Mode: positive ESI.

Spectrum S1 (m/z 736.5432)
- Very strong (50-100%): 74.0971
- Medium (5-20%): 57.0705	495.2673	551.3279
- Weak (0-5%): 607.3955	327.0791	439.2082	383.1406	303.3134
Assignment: No formula scored well. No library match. tR 13.8 min.

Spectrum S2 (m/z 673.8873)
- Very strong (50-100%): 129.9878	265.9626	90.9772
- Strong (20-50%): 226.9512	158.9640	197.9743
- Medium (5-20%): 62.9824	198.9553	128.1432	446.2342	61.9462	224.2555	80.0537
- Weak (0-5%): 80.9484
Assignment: Reads as inorganic or metal-containing ion. tR 13.3 min.

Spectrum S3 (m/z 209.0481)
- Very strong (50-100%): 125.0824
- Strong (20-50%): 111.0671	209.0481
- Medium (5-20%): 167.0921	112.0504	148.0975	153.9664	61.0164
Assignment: No formula scored well. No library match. tR 14.1 min.

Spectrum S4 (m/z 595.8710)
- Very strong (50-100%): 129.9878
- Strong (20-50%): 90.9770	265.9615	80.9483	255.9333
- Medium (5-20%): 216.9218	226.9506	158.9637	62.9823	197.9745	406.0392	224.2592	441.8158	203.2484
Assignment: Reads as inorganic or metal-containing ion. tR 13.3 min.

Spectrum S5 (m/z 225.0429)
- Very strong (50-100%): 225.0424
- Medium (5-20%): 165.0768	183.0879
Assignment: Reads as inorganic or metal-containing ion. A better scan would help confirm this. tR 14.2 min.

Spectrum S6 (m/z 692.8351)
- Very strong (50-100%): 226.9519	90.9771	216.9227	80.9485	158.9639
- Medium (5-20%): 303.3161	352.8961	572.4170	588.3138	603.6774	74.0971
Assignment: Reads as inorganic or metal-containing ion. tR 13.6 min.

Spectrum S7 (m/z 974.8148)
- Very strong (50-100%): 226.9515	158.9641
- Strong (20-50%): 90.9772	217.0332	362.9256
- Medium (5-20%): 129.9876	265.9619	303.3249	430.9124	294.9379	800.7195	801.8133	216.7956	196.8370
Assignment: Probably not a sample metabolite as such: salt cluster ion, C14H10O24F6Na13+. tR 13.9 min.

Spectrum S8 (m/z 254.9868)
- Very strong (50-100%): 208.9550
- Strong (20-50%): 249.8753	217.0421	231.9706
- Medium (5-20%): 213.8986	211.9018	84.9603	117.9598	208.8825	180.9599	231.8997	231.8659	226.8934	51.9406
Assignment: Reads as inorganic or metal-containing ion. tR 14.0 min.

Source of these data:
Mass spectrometer: Q Exactive HF
Run type: blank
Method: LC-MS/MS positive mode, Q Exactive HF
Title: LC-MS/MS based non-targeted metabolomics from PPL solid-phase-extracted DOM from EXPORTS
Keywords: DOM, LC-MS/MS
Accession: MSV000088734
